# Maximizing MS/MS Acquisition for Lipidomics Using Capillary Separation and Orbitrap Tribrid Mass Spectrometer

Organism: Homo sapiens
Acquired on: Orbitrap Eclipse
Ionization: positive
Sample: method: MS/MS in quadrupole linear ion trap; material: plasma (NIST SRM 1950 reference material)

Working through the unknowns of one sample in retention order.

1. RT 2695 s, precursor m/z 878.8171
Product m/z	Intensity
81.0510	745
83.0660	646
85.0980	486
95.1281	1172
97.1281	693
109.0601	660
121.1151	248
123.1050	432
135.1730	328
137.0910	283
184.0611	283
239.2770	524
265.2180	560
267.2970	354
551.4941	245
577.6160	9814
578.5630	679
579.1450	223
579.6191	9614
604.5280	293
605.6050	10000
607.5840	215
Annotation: Composition C55H108NO6+; not identified further. A better scan would help confirm this.

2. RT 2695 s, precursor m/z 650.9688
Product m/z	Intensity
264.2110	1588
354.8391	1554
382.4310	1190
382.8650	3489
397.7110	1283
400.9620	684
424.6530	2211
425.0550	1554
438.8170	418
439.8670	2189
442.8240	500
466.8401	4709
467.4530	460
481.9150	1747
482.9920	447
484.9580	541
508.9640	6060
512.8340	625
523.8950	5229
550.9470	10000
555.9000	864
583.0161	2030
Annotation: Likely inorganic or metal-containing ion. Estimated probability 0.65.

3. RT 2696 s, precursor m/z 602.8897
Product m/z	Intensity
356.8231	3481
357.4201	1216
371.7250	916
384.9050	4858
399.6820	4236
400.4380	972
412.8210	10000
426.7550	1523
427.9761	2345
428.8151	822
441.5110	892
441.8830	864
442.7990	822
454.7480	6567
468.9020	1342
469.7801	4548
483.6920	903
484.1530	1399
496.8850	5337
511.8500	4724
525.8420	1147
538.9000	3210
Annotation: Likely inorganic or metal-containing ion. Estimated probability 0.65.

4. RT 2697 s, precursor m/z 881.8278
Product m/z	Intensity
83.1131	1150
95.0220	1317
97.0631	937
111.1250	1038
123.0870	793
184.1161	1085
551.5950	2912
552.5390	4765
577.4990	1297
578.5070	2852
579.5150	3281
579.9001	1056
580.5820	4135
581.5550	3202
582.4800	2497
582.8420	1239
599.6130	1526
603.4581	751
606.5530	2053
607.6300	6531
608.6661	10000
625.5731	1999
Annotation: Best ion formula, uncertain: C54H109N2O6+. Another ion of the same compound would help confirm this.

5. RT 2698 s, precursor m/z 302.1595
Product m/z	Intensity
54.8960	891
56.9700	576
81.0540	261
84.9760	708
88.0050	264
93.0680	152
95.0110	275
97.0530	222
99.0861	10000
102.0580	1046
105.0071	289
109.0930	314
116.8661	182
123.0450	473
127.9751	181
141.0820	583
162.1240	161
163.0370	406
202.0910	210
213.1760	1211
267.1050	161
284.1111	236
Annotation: Best ion formula, uncertain: C14H24NO6+. A better scan would help confirm this. Some main peaks are unassigned, so the spectrum may be mixed.

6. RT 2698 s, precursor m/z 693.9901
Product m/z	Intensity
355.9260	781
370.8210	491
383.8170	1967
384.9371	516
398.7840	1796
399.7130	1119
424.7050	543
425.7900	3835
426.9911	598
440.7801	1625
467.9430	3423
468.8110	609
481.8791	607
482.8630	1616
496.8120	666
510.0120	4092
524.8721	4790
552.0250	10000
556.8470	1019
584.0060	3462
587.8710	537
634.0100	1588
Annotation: Likely inorganic or metal-containing ion. Estimated probability 0.65.

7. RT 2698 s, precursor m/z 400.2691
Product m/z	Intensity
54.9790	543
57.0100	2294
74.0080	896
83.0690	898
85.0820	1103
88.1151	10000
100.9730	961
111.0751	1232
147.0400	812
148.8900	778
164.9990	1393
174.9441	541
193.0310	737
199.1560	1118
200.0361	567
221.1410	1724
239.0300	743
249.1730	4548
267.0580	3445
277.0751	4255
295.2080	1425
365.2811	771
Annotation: Best ion formula, uncertain: C21H38NO6+. A better scan would help confirm this. Some main peaks are unassigned, so the spectrum may be mixed.

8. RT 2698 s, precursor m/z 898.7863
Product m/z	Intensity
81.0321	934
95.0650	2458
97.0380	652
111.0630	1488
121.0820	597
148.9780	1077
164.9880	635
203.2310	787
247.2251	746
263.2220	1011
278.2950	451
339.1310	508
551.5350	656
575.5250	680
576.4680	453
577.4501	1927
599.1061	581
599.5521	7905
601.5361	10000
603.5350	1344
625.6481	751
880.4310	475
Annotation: Composition C57H104NO6+; not identified further.

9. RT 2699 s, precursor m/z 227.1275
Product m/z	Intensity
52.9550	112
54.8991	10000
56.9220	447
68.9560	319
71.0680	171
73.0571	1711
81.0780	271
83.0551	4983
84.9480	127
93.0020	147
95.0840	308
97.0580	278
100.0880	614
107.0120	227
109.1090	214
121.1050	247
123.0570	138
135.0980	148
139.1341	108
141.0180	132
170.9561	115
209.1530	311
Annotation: Best ion formula, uncertain: C12H19O4+. A better scan would help confirm this. Some main peaks are unassigned, so the spectrum may be mixed.

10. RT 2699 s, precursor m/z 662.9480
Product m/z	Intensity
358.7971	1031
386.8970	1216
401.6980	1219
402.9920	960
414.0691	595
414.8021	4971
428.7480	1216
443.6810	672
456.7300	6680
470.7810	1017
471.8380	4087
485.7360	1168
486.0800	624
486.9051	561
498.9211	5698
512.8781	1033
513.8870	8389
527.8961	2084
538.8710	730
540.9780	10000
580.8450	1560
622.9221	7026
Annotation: Likely inorganic or metal-containing ion. Estimated probability 0.65.

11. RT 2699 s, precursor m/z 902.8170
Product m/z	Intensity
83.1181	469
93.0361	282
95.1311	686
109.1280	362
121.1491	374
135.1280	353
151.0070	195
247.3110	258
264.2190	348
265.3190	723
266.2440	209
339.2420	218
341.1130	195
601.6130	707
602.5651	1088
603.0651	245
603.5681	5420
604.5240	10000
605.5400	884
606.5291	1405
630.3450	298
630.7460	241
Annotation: Best ion formula, uncertain: C57H108NO6+.

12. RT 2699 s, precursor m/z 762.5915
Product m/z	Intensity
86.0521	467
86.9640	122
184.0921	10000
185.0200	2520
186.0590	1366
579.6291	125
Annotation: Best ion formula, uncertain: C42H83NO8P+. What was isolated is the M+2 isotope of that ion.

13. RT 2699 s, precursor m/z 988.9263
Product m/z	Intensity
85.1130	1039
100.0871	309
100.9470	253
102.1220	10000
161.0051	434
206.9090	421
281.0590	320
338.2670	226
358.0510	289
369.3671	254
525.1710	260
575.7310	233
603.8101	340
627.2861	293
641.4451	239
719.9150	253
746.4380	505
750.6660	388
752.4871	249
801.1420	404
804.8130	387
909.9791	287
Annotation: Best ion formula, uncertain: C63H122NO6+. Some main peaks are unassigned, so the spectrum may be mixed.

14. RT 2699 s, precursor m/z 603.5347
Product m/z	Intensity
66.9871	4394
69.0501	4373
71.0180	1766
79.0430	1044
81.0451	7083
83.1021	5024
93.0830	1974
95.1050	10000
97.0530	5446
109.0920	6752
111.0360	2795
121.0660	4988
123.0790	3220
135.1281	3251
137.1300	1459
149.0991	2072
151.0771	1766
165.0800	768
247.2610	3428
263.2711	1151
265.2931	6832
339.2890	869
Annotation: Composition C39H71O4+; not identified further. A better scan would help confirm this.

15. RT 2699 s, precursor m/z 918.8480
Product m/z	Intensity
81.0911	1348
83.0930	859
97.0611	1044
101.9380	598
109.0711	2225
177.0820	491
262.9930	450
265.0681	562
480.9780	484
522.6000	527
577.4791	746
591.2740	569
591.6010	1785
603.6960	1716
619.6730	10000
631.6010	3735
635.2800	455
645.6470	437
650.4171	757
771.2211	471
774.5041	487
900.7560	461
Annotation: Best ion formula, uncertain: C58H112NO6+.
Peak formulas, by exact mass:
  577.4791: C36H65O5+
  619.6730: C43H87O+
  631.6010: C42H79O3+
